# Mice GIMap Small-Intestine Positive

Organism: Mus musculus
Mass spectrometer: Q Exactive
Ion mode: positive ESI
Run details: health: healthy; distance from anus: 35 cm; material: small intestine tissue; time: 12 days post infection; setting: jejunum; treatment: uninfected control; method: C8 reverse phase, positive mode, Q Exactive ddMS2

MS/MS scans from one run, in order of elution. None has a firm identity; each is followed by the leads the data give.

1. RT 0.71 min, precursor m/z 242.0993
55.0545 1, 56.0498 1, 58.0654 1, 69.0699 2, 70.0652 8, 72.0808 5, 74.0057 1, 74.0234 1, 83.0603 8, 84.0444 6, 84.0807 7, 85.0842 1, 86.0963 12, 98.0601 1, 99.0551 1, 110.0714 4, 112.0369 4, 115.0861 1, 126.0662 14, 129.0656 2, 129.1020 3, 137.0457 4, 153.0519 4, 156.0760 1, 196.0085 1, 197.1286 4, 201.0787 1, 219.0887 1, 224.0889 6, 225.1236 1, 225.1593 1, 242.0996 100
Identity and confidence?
Composition C9H17NNaO5+; not identified further. Estimated probability 0.99.
Assigned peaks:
  55.0545 = C4H7+ (C5H10NNaO5 lost)
  56.0498 = C3H6N+ (C6H11NaO5 lost)
  58.0654 = C3H8N+ (C6H9NaO5 lost)
  69.0699 = C5H9+ (C4H8NNaO5 lost)
  70.0652 = C4H8N+ (C5H9NaO5 lost)
  72.0808 = C4H10N+ (C5H7NaO5 lost)
  84.0444 = C4H6NO+ (C5H11NaO4 lost)
  84.0807 = C5H10N+ (C4H7NaO5 lost)
  86.0963 = C5H12N+ (C4H5NaO5 lost)
  98.0601 = C5H8NO+ (C4H9NaO4 lost)
  112.0369 = C3H7NNaO2+ (C6H10O3 lost)
  153.0519 = C6H10NaO3+ (C3H7NO2 lost)
  224.0889 = C9H15NNaO4+ (H2O lost)
  242.0996 = C9H17NNaO5+ precursor

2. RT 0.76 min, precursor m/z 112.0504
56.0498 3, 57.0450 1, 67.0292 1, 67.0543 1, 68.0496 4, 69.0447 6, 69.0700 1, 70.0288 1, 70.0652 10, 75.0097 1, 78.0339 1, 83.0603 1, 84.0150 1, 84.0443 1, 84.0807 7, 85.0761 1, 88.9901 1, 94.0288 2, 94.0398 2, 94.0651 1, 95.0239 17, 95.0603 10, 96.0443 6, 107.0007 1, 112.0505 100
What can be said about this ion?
Likely formula C4H5N3O ([M+H]+, ion C4H6N3O+).

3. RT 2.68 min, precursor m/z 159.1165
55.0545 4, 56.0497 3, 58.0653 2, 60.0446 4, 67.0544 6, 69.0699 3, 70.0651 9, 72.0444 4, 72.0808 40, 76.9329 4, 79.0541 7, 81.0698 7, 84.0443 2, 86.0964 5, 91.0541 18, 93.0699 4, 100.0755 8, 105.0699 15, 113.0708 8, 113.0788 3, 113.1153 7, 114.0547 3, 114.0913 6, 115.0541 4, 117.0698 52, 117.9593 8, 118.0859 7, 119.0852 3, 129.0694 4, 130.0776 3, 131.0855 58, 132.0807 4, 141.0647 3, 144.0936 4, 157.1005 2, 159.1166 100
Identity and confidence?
Neutral losses: C2H4 to 131.0855, C3H6 to 117.0698, C5H8 to 91.0541, C6H6 to 81.0698. Low-mass fragments fit 131.0855 C10H11+, 129.0694 C10H9+, 117.0698 C9H9+, 115.0541 C9H7+, 105.0699 C8H9+, 93.0699 C7H9+, 91.0541 C7H7+, 81.0698 C6H9+, 79.0541 C6H7+, 67.0544 C5H7+, 55.0545 C4H7+.

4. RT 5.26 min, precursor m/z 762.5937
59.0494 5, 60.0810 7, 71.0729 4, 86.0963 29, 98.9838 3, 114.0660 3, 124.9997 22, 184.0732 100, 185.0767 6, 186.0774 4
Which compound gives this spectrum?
Low-mass fragments fit 86.0963 C5H12N+, 60.0810 C3H10N+.

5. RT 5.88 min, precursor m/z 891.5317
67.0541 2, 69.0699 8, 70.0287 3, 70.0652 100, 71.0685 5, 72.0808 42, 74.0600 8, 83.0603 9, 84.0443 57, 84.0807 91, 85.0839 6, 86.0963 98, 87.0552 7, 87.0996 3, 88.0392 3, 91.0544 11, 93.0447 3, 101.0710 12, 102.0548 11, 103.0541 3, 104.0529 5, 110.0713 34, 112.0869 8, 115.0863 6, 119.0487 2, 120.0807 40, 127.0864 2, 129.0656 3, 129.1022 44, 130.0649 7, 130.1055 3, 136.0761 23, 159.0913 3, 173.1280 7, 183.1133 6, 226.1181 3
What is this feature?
Low-mass fragments fit 136.0761 C8H10NO+, 130.0649 C9H8N+, 129.1022 C6H13N2O+, 120.0807 C8H10N+, 115.0863 C5H11N2O+, 112.0869 C5H10N3+, 110.0713 C5H8N3+, 102.0548 C4H8NO2+, 101.0710 C4H9N2O+, 91.0544 C7H7+, 87.0552 C3H7N2O+, 86.0963 C5H12N+, 84.0807 C5H10N+, 84.0443 C4H6NO+, 83.0603 C4H7N2+, 74.0600 C3H8NO+, 72.0808 C4H10N+, 70.0652 C4H8N+, 69.0699 C5H9+.

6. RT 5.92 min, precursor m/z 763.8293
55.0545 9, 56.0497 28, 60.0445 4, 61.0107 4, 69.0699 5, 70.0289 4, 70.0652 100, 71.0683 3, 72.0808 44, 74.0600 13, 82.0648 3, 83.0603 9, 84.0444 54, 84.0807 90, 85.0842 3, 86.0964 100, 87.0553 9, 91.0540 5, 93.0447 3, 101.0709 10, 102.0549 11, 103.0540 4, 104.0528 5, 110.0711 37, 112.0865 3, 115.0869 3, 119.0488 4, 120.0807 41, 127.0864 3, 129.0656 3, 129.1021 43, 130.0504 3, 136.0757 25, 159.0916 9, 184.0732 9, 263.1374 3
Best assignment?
Low-mass fragments fit 159.0916 C10H11N2+, 136.0757 C8H10NO+, 129.1021 C6H13N2O+, 120.0807 C8H10N+, 110.0711 C5H8N3+, 102.0549 C4H8NO2+, 101.0709 C4H9N2O+, 91.0540 C7H7+, 87.0553 C3H7N2O+, 86.0964 C5H12N+, 84.0807 C5H10N+, 84.0444 C4H6NO+, 83.0603 C4H7N2+, 74.0600 C3H8NO+, 72.0808 C4H10N+, 70.0652 C4H8N+, 69.0699 C5H9+, 56.0497 C3H6N+, 55.0545 C4H7+.

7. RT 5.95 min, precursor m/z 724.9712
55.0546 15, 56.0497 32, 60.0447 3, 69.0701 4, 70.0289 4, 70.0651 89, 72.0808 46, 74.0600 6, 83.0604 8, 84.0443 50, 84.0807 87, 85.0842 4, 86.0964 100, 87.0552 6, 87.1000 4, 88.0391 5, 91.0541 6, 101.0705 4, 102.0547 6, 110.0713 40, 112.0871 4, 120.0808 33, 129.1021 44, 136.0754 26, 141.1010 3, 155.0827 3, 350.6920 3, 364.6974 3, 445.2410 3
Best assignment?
Low-mass fragments fit 136.0754 C8H10NO+, 129.1021 C6H13N2O+, 120.0808 C8H10N+, 110.0713 C5H8N3+, 102.0547 C4H8NO2+, 91.0541 C7H7+, 87.0552 C3H7N2O+, 86.0964 C5H12N+, 84.0807 C5H10N+, 84.0443 C4H6NO+, 83.0604 C4H7N2+, 74.0600 C3H8NO+, 72.0808 C4H10N+, 70.0651 C4H8N+, 56.0497 C3H6N+, 55.0546 C4H7+.

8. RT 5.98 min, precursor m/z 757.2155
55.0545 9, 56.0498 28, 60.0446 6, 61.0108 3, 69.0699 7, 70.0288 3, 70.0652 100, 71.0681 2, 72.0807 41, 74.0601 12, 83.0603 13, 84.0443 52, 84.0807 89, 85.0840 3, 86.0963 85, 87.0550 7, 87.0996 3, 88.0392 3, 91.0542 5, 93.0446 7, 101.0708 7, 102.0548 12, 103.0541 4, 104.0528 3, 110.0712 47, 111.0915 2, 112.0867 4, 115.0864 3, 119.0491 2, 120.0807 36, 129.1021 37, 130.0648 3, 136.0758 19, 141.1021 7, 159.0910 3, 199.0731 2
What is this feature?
Low-mass fragments fit 141.1021 C7H13N2O+, 136.0758 C8H10NO+, 129.1021 C6H13N2O+, 120.0807 C8H10N+, 110.0712 C5H8N3+, 102.0548 C4H8NO2+, 101.0708 C4H9N2O+, 93.0446 C5H5N2+, 91.0542 C7H7+, 87.0550 C3H7N2O+, 86.0963 C5H12N+, 84.0807 C5H10N+, 84.0443 C4H6NO+, 83.0603 C4H7N2+, 74.0601 C3H8NO+, 72.0807 C4H10N+, 70.0652 C4H8N+, 69.0699 C5H9+, 60.0446 C2H6NO+, 56.0498 C3H6N+, 55.0545 C4H7+.

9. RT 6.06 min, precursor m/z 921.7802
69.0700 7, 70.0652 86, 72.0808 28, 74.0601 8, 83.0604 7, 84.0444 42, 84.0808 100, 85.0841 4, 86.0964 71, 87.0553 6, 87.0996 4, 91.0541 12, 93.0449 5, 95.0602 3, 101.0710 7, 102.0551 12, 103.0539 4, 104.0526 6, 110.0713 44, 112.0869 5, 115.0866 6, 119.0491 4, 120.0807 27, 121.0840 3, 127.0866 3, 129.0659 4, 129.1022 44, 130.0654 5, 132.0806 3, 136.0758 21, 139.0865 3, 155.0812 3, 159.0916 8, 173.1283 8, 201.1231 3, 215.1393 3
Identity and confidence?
Low-mass fragments fit 173.1283 C8H17N2O2+, 159.0916 C10H11N2+, 136.0758 C8H10NO+, 129.1022 C6H13N2O+, 120.0807 C8H10N+, 115.0866 C5H11N2O+, 112.0869 C5H10N3+, 110.0713 C5H8N3+, 102.0551 C4H8NO2+, 101.0710 C4H9N2O+, 91.0541 C7H7+, 87.0553 C3H7N2O+, 86.0964 C5H12N+, 84.0808 C5H10N+, 84.0444 C4H6NO+, 83.0604 C4H7N2+, 74.0601 C3H8NO+, 72.0808 C4H10N+, 70.0652 C4H8N+, 69.0700 C5H9+.

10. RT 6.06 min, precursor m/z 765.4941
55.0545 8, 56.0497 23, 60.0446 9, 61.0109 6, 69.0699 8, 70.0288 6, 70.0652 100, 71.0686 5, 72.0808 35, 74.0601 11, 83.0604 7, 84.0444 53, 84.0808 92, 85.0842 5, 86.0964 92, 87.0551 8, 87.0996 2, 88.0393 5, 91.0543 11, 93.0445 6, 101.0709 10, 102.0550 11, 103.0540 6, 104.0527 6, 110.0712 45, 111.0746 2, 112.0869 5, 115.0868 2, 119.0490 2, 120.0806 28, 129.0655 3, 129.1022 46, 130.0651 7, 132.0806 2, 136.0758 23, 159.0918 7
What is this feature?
Low-mass fragments fit 159.0918 C10H11N2+, 136.0758 C8H10NO+, 130.0651 C9H8N+, 129.1022 C6H13N2O+, 120.0806 C8H10N+, 112.0869 C5H10N3+, 110.0712 C5H8N3+, 103.0540 C8H7+, 102.0550 C4H8NO2+, 101.0709 C4H9N2O+, 93.0445 C5H5N2+, 91.0543 C7H7+, 88.0393 C3H6NO2+, 87.0551 C3H7N2O+, 86.0964 C5H12N+, 84.0808 C5H10N+, 84.0444 C4H6NO+, 83.0604 C4H7N2+, 74.0601 C3H8NO+, 72.0808 C4H10N+, 70.0652 C4H8N+, 70.0288 C3H4NO+, 69.0699 C5H9+, 60.0446 C2H6NO+, 56.0497 C3H6N+, 55.0545 C4H7+.

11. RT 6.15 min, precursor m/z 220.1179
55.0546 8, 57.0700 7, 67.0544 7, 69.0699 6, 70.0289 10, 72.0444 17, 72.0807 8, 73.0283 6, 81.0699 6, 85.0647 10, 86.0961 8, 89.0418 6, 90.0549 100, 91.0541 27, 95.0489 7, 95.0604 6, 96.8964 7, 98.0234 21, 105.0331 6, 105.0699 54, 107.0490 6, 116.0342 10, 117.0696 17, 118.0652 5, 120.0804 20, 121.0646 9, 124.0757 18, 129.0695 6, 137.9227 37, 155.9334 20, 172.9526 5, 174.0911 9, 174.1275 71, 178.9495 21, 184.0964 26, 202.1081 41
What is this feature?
Likely pantothenic acid, CC(C)(CO)C(O)C(=O)NCCC(=O)O (C9H17NO5, [M+H]+). Estimated probability 0.81.
Assigned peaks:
  55.0546 = C4H7+ (C5H11NO5 lost)
  57.0700 = C4H9+ (C5H9NO5 lost)
  67.0544 = C5H7+ (C4H11NO5 lost)
  69.0699 = C5H9+ (C4H9NO5 lost)
  70.0289 = C3H4NO+ (C6H14O4 lost)
  72.0444 = C3H6NO+ (C6H12O4 lost)
  72.0807 = C4H10N+ (C5H8O5 lost)
  73.0283 = C3H5O2+ (C6H13NO3 lost)
  81.0699 = C6H9+ (C3H9NO5 lost)
  85.0647 = C5H9O+ (C4H9NO4 lost)
  86.0961 = C5H12N+ (C4H6O5 lost)
  90.0549 = C3H8NO2+ (C6H10O3 lost)
  91.0541 = C7H7+ (C2H11NO5 lost)
  95.0489 = C6H7O+ (C3H11NO4 lost)
  98.0234 = C4H4NO2+ (C5H14O3 lost)
  105.0331 = C7H5O+ (C2H13NO4 lost)
  105.0699 = C8H9+ (CH9NO5 lost)
  107.0490 = C7H7O+ (C2H11NO4 lost)
  116.0342 = C4H6NO3+ (*C(=O)NCCC(=O)O)
  118.0652 = C8H8N+ (CH10O5 lost)
  120.0804 = C8H10N+ (CH8O5 lost)
  121.0646 = C8H9O+ (CH9NO4 lost)
  124.0757 = C7H10NO+ (C2H8O4 lost)
  184.0964 = C9H14NO3+ (2 H2O lost)
  202.1081 = C9H16NO4+ (H2O lost)
Candidates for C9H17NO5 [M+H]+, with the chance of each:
  pantothenic acid, CC(C)(CO)C(O)C(=O)NCCC(=O)O: 81%
  3-[(2,4-dihydroxy-4-methylpentanoyl)amino]propanoic acid, CC(C)(O)CC(O)C(=O)NCCC(=O)O: 3%
  none of these: 16%

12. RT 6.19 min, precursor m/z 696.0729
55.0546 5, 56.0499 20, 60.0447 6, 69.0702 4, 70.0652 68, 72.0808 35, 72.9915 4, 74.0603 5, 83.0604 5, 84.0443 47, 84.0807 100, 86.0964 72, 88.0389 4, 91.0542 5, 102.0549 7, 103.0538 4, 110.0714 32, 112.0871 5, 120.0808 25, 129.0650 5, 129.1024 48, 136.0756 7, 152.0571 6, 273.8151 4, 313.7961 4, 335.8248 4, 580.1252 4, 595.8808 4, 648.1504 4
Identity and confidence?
Low-mass fragments fit 136.0756 C8H10NO+, 129.1024 C6H13N2O+, 120.0808 C8H10N+, 112.0871 C5H10N3+, 110.0714 C5H8N3+, 102.0549 C4H8NO2+, 91.0542 C7H7+, 86.0964 C5H12N+, 84.0807 C5H10N+, 84.0443 C4H6NO+, 72.0808 C4H10N+, 70.0652 C4H8N+, 60.0447 C2H6NO+, 56.0499 C3H6N+.

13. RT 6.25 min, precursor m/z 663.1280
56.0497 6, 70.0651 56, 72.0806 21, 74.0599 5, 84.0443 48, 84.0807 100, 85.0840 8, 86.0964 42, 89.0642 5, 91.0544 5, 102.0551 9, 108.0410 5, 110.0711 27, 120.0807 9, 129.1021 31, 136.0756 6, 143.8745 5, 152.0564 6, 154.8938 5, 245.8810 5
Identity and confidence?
Low-mass fragments fit 136.0756 C8H10NO+, 129.1021 C6H13N2O+, 120.0807 C8H10N+, 110.0711 C5H8N3+, 102.0551 C4H8NO2+, 91.0544 C7H7+, 86.0964 C5H12N+, 84.0807 C5H10N+, 84.0443 C4H6NO+, 72.0806 C4H10N+, 70.0651 C4H8N+, 56.0497 C3H6N+.

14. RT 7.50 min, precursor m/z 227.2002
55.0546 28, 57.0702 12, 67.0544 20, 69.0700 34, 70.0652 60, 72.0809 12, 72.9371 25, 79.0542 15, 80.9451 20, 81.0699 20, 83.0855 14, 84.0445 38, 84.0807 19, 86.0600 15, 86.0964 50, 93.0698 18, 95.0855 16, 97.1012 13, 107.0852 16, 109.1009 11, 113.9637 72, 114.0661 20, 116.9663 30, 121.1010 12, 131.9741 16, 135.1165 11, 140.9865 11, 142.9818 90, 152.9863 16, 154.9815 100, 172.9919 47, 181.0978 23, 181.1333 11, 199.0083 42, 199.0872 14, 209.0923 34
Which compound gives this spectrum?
Low-mass fragments fit 109.1009 C8H13+, 97.1012 C7H13+, 95.0855 C7H11+, 83.0855 C6H11+, 81.0699 C6H9+, 69.0700 C5H9+, 67.0544 C5H7+, 57.0702 C4H9+, 55.0546 C4H7+.
